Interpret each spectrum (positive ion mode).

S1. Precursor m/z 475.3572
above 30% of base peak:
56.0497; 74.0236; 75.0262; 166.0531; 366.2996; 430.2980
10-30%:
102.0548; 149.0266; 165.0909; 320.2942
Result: Neutral losses: C2H7N to 430.2980. Small ions: 102.0548 C4H8NO2+, 74.0236 C2H4NO2+, 56.0497 C3H6N+. Formula candidates: C25H51N2O4S+ (100% of fragment height). RT = 8.2 min

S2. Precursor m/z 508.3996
above 30% of base peak:
95.0854 [C7H11+]; 104.1068; 149.0959 [C10H13O+]; 165.0908 [C10H13O2+]; 167.0701 [C9H11O3+]; 445.3302 [C28H45O4+ loss of C2H9NO]
10-30%:
81.0698 [C6H9+]; 109.1010 [C8H13+]; 151.0752 [C9H11O2+]; 427.3130
Result: Tentative composition C30H54NO5+. This scan alone may not settle the call. (p = 0.89). RT = 8.2 min

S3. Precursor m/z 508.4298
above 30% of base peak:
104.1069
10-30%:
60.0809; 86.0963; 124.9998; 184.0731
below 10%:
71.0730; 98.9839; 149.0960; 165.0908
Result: Small ions: 104.1069 C5H14NO+, 86.0963 C5H12N+, 60.0809 C3H10N+. RT = 8.1 min

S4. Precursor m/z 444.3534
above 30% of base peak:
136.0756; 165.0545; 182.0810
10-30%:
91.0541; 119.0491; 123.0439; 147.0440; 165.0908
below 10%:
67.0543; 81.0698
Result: Small ions: 136.0756 C8H10NO+, 123.0439 C7H7O2+, 91.0541 C7H7+, 81.0698 C6H9+, 67.0543 C5H7+. RT = 8.1 min

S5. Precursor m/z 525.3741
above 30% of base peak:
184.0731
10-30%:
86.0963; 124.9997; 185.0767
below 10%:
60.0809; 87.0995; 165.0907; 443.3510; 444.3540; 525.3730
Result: Composition C26H55NO7P+; not identified further. What was isolated is the M+1 isotope of that ion. (p = 0.98). RT = 8.2 min

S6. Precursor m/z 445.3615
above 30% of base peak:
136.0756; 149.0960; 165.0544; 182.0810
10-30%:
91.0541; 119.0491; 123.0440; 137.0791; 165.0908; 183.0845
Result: Small ions: 149.0960 C10H13O+, 136.0756 C8H10NO+, 123.0440 C7H7O2+, 91.0541 C7H7+. RT = 8.1 min

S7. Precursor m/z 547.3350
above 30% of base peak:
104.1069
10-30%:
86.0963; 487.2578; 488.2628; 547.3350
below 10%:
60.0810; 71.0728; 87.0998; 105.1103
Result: Neutral losses: C3H9N to 488.2628. Small ions: 104.1069 C5H14NO+, 86.0963 C5H12N+. Formula candidates: C28H48N2NaO7+ (79% of fragment height). RT = 8.0 min

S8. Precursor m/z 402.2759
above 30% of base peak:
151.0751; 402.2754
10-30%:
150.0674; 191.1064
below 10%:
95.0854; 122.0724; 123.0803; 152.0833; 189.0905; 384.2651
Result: Formula candidates: C23H36N3O3+ (100% of fragment height). If right, neutral C23H35N3O3, [M+H]+. If C23H36N3O3+: peaks explained: 384.2651 C23H34N3O2+, 191.1064 C12H15O2+, 189.0905 C12H13O2+, 151.0751 C9H11O2+, 123.0803 C8H11O+, 95.0854 C7H11+. RT = 8.0 min

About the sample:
Organism or sample type: Mus musculus
Instrument: Q Exactive
Study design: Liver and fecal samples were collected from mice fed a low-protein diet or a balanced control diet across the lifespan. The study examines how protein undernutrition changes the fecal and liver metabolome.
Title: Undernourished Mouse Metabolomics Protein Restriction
